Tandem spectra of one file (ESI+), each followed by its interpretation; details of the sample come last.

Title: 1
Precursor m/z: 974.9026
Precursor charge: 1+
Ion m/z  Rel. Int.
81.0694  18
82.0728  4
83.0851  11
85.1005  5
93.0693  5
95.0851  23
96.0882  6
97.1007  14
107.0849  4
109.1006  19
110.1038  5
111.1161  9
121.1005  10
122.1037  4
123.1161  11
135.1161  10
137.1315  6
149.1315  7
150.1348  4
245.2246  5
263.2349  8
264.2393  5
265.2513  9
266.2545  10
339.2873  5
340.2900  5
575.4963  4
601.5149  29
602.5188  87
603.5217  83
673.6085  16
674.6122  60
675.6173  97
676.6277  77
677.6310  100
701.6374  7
Composition C62H118NO6+; not identified further. Likely class: Glycerolipids. What was isolated is the M+2 isotope of that ion. Confidence 0.94. RT = 957 s Collision energy 27.

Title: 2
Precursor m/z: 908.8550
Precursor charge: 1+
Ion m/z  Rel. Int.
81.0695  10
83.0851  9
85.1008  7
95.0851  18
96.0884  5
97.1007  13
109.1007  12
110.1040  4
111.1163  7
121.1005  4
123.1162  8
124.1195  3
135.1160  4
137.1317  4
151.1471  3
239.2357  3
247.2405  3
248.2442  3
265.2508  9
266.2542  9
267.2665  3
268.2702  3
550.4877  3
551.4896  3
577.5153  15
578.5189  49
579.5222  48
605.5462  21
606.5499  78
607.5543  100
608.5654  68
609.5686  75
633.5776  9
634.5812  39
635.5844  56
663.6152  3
Ion formula probably C57H112NO6+. What was isolated is the M+2 isotope of that ion. Confidence 0.65. RT = 948 s Collision energy 27.

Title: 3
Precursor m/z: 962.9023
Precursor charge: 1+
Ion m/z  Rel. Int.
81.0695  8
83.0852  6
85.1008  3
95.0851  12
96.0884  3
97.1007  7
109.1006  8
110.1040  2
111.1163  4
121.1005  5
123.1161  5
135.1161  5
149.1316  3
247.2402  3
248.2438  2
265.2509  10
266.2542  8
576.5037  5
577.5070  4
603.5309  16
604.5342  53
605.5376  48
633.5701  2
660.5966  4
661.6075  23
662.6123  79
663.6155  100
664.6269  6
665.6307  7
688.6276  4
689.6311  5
Composition C61H118NO6+; not identified further. Likely class: Glycerolipids. What was isolated is the M+2 isotope of that ion. Confidence 0.94. RT = 956 s Collision energy 27.

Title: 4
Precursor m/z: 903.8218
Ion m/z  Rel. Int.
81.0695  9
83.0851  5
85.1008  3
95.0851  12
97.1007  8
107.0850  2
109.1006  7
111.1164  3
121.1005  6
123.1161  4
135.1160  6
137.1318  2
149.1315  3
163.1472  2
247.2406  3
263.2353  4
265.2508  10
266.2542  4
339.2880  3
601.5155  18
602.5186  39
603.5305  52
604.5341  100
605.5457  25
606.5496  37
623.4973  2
Ion formula probably C57H108NO6+. RT = 948 s Collision energy 27.

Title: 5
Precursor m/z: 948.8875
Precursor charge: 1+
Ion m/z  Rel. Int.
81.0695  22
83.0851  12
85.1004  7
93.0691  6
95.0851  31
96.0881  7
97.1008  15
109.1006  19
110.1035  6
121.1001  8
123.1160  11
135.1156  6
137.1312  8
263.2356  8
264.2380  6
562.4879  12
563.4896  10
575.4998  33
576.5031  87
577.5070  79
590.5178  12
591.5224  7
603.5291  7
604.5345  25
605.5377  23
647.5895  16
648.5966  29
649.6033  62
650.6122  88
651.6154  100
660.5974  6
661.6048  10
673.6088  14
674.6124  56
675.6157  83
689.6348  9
Composition C60H118NO6+; not identified further. Likely class: Glycerolipids. A better scan would help confirm this. Confidence 0.95. RT = 957 s Collision energy 27.
Peak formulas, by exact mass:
81.0695: C6H9+
83.0851: C6H11+
85.1004: C6H13+
93.0691: C7H9+
95.0851: C7H11+
97.1008: C7H13+
109.1006: C8H13+
121.1001: C9H13+
123.1160: C9H15+
135.1156: C10H15+
137.1312: C10H17+
263.2356: C18H31O+
647.5895: C42H79O4+
661.6048: C43H81O4+
689.6348: C45H85O4+

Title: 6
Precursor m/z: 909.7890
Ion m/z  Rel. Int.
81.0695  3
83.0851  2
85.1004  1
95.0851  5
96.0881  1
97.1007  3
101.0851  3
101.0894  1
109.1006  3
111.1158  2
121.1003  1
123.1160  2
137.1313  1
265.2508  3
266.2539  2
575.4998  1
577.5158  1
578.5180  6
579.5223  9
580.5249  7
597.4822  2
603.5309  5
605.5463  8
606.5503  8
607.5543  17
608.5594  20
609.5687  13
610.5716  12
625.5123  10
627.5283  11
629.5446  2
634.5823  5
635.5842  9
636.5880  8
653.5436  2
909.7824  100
Ion formula probably C57H106NaO6+. RT = 952 s Collision energy 27.

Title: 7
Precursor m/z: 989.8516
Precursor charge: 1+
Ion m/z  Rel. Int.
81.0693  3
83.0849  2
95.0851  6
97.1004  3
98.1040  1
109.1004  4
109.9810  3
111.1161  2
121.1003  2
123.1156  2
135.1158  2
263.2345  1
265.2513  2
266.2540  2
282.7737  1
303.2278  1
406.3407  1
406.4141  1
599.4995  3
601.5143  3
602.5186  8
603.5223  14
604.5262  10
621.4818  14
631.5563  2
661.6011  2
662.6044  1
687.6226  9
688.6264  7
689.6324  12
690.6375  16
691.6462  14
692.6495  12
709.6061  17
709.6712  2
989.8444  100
Ion C63H114NaO6+, likely [M+Na]+ of C63H114O6; structure open. Confidence 0.85. RT = 956 s Collision energy 27.
Peak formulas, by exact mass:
81.0693: C6H9+
83.0849: C6H11+
95.0851: C7H11+
97.1004: C7H13+
109.1004: C8H13+
111.1161: C8H15+
121.1003: C9H13+
123.1156: C9H15+
135.1158: C10H15+
265.2513: C18H33O+
621.4818: C39H66NaO4+
631.5563: C39H76NaO4+
661.6011: C41H82NaO4+
689.6324: C43H86NaO4+
709.6712: C45H89O5+
989.8444: C63H114NaO6+ (precursor)

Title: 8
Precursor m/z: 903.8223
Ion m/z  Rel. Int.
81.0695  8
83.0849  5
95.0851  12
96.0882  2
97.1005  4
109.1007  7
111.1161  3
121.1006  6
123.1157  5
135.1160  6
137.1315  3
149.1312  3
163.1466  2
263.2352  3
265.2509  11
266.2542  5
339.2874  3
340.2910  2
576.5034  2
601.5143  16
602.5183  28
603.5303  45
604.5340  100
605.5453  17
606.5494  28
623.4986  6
Ion formula probably C57H108NO6+. RT = 956 s Collision energy 27.

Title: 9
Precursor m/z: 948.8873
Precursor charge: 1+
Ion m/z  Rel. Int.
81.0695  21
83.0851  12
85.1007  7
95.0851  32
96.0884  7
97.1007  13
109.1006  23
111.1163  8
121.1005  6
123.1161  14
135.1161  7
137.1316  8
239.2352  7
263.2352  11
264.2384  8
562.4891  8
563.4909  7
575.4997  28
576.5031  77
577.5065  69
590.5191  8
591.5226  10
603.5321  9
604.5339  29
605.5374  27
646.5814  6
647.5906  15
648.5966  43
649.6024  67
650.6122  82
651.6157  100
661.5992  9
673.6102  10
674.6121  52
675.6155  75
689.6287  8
Composition C60H116NO6+; not identified further. Likely class: Glycerolipids. What was isolated is the M+2 isotope of that ion. Confidence 0.92. RT = 950 s Collision energy 27.

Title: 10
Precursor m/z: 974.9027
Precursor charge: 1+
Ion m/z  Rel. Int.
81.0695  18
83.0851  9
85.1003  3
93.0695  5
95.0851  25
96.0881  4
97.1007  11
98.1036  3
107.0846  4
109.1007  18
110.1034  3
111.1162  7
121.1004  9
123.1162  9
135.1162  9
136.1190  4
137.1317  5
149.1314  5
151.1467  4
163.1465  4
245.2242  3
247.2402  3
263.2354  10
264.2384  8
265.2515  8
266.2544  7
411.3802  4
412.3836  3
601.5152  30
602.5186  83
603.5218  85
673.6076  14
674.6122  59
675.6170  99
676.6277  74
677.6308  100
Composition C62H118NO6+; not identified further. Likely class: Glycerolipids. What was isolated is the M+2 isotope of that ion. Confidence 0.90. RT = 950 s Collision energy 27.

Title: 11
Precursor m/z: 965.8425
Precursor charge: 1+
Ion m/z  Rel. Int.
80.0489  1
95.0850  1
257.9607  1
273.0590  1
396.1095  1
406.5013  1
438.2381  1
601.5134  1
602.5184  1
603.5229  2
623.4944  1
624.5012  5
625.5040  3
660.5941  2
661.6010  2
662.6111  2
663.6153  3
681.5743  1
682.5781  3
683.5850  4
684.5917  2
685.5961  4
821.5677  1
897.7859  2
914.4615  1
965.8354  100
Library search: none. No formula scored well. Fragments with one fitting formula: 95.0850 C7H11+, 80.0489 C5H6N+. RT = 947 s Collision energy 27.

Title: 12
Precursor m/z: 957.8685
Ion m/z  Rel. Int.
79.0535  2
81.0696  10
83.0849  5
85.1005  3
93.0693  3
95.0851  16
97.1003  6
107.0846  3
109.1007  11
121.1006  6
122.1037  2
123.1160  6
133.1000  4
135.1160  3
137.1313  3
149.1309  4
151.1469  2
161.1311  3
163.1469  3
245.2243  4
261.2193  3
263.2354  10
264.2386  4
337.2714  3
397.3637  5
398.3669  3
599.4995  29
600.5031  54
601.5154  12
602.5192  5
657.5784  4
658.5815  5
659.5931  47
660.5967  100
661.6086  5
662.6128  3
Ion formula probably C61H114NO6+. RT = 955 s Collision energy 27.

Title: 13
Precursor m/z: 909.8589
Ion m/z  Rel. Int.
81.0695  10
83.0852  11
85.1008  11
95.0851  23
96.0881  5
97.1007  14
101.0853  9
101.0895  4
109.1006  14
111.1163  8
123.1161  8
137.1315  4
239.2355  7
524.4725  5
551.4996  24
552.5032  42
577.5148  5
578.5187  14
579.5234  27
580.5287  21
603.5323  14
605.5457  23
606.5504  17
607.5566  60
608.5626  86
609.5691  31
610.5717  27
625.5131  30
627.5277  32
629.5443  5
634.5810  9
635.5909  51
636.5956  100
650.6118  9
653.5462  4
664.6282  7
Composition C56H113N2O6+; not identified further. Another ion of the same compound would help confirm this. Confidence 0.98. The spectrum may be mixed. RT = 956 s Collision energy 27.
Peak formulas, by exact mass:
81.0695: C6H9+
83.0852: C6H11+
85.1008: C6H13+
95.0851: C7H11+
97.1007: C7H13+
109.1006: C8H13+
111.1163: C8H15+
123.1161: C9H15+
137.1315: C10H17+
239.2355: C16H31O+
551.4996: C35H67O4+
577.5148: C32H69N2O6+
580.5287: C36H70NO4+
603.5323: C34H71N2O6+
605.5457: C34H73N2O6+
608.5626: C38H74NO4+
610.5717: C38H76NO4+
627.5277: C36H71N2O6+
629.5443: C36H73N2O6+
635.5909: C41H79O4+

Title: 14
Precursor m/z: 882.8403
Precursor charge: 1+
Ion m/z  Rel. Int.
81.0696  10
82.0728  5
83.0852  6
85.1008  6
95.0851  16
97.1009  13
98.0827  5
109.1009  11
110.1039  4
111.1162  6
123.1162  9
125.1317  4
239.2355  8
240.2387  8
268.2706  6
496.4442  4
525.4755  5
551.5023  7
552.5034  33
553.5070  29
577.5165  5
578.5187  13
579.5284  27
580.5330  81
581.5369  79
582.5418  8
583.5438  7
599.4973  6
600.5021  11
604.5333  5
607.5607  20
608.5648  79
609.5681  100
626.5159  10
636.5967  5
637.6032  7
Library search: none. No formula scored well. Fragments with one fitting formula: 123.1162 C9H15+, 111.1162 C8H15+, 109.1009 C8H13+, 97.1009 C7H13+, 95.0851 C7H11+, 85.1008 C6H13+, 83.0852 C6H11+, 81.0696 C6H9+. RT = 951 s Collision energy 27.

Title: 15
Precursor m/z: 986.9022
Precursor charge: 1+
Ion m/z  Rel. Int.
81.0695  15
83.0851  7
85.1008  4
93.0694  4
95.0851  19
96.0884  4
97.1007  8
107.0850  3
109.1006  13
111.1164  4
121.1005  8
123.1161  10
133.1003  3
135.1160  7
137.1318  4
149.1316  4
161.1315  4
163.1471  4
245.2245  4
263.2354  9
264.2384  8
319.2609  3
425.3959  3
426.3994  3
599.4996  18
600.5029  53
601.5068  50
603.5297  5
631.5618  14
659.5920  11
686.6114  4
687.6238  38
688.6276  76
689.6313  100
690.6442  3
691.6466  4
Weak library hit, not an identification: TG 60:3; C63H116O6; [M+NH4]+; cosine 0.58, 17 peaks. No formula scored well. Fragments with one fitting formula: 135.1160 C10H15+, 123.1161 C9H15+, 121.1005 C9H13+, 109.1006 C8H13+, 97.1007 C7H13+, 95.0851 C7H11+, 83.0851 C6H11+, 81.0695 C6H9+. RT = 951 s Collision energy 27.

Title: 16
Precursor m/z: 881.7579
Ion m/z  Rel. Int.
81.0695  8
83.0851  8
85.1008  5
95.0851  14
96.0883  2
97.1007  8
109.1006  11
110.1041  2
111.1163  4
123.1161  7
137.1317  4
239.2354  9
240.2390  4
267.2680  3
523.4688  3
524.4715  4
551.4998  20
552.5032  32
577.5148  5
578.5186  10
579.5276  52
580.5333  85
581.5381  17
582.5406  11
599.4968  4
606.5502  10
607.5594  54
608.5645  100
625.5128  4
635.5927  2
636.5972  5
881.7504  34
Composition C55H102NaO6+; not identified further. A better scan would help confirm this. The spectrum may be mixed. RT = 947 s Collision energy 27.

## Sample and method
Organism: Helicoverpa armigera
Mass spectrometer: Thermo Fusion Tribrid Orbitrap
Material: whole larvae
Method: positive mode
Time: mid response (12-24 h)
Treatment: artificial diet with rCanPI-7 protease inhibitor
Medium: artificial diet
Sample: sample source: Mid
Data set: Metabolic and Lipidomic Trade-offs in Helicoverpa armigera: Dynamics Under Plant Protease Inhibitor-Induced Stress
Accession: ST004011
